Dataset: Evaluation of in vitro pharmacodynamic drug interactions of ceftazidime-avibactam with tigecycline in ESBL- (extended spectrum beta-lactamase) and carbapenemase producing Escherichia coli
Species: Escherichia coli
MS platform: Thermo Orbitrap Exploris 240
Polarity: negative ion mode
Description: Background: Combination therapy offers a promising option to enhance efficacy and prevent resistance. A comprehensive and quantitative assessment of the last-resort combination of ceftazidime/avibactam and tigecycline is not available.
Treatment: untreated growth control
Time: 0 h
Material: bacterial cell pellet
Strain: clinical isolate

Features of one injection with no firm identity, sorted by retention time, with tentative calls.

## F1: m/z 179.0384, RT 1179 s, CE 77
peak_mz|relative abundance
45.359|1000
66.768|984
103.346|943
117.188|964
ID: The ion is C6H11O4S-. This scan alone may not settle the call. Much of the strong signal is not assigned to this ion.

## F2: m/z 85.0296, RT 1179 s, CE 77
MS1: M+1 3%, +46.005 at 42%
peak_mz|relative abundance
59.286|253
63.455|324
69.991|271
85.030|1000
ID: Ion formula probably C4H5O2-. This scan alone may not settle the call.

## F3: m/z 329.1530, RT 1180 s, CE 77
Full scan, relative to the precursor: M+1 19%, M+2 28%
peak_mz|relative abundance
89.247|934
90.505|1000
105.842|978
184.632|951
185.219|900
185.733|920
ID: Ion formula probably C17H26ClO4-. This scan alone may not settle the call. Much of the strong signal is not assigned to this ion.

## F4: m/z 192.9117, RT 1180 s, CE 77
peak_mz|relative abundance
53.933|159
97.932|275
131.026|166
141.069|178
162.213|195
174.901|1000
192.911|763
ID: Reads as inorganic or metal-containing ion. Estimated probability 0.65.

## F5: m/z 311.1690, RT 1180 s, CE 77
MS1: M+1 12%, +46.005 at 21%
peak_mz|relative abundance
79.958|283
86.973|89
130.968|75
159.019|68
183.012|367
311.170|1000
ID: [M-H]- of C17H28O3S; probably C11-LAS, CCCCCCC(CCCC)c1ccc(S(=O)(=O)O)cc1 or a near isomer. Likely class: Benzene and substituted derivatives. Estimated probability 0.81.
Assigned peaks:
183.012 = C8H7O3S-
311.170 = precursor
Ranked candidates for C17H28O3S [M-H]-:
C11-LAS, CCCCCCC(CCCC)c1ccc(S(=O)(=O)O)cc1 (11%)
4-undecan-3-ylbenzenesulfonic acid, CCCCCCCCC(CC)c1ccc(S(=O)(=O)O)cc1 (5%)
4-undecylbenzenesulfonic acid, CCCCCCCCCCCc1ccc(S(=O)(=O)O)cc1 (3%)
other (81%)

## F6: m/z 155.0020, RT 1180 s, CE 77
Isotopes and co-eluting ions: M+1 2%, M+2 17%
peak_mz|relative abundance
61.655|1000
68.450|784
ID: Ion formula probably C3H7O5S-. This scan alone may not settle the call.

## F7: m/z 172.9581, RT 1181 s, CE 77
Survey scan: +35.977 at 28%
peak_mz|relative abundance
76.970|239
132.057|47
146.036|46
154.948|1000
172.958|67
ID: Reads as inorganic or metal-containing ion. This scan alone may not settle the call. Estimated probability 0.78.

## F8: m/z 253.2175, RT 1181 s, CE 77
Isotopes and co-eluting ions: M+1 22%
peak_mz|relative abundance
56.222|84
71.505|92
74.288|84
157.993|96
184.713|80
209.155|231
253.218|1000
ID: The ion is C16H29O2-. This scan alone may not settle the call.

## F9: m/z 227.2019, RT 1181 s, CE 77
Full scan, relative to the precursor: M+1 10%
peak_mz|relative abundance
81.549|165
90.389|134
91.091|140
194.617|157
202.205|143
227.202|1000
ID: The ion is C14H27O2-. This scan alone may not settle the call.

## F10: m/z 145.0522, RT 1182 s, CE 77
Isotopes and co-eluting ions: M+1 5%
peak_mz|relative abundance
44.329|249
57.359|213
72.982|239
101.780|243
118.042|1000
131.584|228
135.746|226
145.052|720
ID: Ion C7H5N4-, likely [M-H]- of C7H6N4; structure open.

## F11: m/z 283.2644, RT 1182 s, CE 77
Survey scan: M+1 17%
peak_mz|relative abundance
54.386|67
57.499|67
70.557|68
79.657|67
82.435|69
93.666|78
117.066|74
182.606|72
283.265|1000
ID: The ion is C18H35O2-. This scan alone may not settle the call.

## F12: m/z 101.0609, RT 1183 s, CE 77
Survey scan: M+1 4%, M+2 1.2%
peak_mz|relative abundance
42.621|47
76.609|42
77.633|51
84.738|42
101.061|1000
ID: The ion is C5H9O2-. This scan alone may not settle the call.

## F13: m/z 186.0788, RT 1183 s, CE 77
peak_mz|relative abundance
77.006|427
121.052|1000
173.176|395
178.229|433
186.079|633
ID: Ion formula probably C9H8N5-. The spectrum may be mixed.

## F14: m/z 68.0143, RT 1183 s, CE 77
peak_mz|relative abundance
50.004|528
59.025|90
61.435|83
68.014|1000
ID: Ion C3H2NO-, likely [M-H]- of C3H3NO; structure open. This scan alone may not settle the call. Estimated probability 0.86.
Assigned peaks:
50.004 = C3N- (H2O lost)
68.014 = precursor

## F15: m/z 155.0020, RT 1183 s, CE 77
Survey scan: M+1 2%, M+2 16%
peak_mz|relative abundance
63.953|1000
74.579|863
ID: Ion formula probably C3H7O5S-. This scan alone may not settle the call.
